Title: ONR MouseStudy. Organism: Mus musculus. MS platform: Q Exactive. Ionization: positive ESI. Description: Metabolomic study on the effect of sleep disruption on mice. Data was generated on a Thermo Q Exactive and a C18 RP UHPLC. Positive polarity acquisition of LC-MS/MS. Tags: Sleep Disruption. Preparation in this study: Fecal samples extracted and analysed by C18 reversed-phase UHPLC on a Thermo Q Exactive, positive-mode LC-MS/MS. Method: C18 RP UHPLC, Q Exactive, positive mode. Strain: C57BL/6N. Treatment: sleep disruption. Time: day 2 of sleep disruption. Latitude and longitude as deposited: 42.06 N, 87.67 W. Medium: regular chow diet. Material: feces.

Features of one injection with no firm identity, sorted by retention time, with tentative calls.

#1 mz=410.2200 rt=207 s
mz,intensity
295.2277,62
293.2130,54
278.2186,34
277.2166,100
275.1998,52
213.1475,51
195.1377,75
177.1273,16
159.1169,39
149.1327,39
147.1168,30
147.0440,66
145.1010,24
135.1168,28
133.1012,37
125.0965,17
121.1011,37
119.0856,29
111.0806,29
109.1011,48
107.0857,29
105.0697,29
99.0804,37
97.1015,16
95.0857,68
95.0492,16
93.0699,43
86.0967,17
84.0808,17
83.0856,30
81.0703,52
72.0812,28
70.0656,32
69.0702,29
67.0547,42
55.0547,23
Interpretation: Low-mass fragments fit 159.1169 C12H15+, 149.1327 C11H17+, 147.1168 C11H15+, 145.1010 C11H13+, 135.1168 C10H15+, 133.1012 C10H13+, 125.0965 C8H13O+, 121.1011 C9H13+, 119.0856 C9H11+, 111.0806 C7H11O+, 109.1011 C8H13+, 107.0857 C8H11+, 105.0697 C8H9+, 97.1015 C7H13+, 95.0857 C7H11+, 93.0699 C7H9+, 86.0967 C5H12N+, 84.0808 C5H10N+, 83.0856 C6H11+, 81.0703 C6H9+, 72.0812 C4H10N+, 70.0656 C4H8N+, 69.0702 C5H9+, 67.0547 C5H7+, 55.0547 C4H7+. Often a marker: 86.0967 (leucine or isoleucine immonium), 84.0808 (lysine or pipecolate immonium), 70.0656 (proline immonium); isomers are possible. Formula: undetermined. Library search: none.

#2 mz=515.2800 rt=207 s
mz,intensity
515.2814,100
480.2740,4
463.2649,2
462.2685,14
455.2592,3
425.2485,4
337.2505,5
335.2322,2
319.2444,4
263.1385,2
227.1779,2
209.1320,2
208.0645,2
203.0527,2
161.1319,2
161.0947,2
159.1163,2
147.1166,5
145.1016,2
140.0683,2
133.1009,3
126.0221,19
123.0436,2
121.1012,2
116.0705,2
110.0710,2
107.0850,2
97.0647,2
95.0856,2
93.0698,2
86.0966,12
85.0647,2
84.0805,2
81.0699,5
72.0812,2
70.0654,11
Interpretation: Losses from the precursor: C2H4O2 to 455.2592. Low-mass fragments fit 161.1319 C12H17+, 159.1163 C12H15+, 147.1166 C11H15+, 145.1016 C11H13+, 133.1009 C10H13+, 121.1012 C9H13+, 116.0705 C5H10NO2+, 110.0710 C5H8N3+, 107.0850 C8H11+, 95.0856 C7H11+, 93.0698 C7H9+, 86.0966 C5H12N+, 84.0805 C5H10N+, 81.0699 C6H9+, 72.0812 C4H10N+, 70.0654 C4H8N+. Often a marker: 86.0966 (leucine or isoleucine immonium), 70.0654 (proline immonium); isomers are possible. Formula: undetermined. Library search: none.

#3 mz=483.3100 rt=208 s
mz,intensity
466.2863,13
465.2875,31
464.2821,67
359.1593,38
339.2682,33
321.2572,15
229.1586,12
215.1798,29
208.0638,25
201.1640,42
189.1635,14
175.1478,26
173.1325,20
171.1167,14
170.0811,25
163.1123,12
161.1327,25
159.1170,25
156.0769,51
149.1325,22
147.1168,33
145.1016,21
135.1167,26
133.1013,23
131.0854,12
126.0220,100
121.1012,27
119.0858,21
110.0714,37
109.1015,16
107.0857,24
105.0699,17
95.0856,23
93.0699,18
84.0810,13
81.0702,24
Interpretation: Losses from the precursor: C6H10O5 to 321.2572. Low-mass fragments fit 173.1325 C13H17+, 171.1167 C13H15+, 163.1123 C11H15O+, 161.1327 C12H17+, 159.1170 C12H15+, 149.1325 C11H17+, 147.1168 C11H15+, 145.1016 C11H13+, 135.1167 C10H15+, 133.1013 C10H13+, 131.0854 C10H11+, 121.1012 C9H13+, 119.0858 C9H11+, 109.1015 C8H13+, 107.0857 C8H11+, 105.0699 C8H9+, 95.0856 C7H11+, 93.0699 C7H9+, 84.0810 C5H10N+, 81.0702 C6H9+. Formula: undetermined. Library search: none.
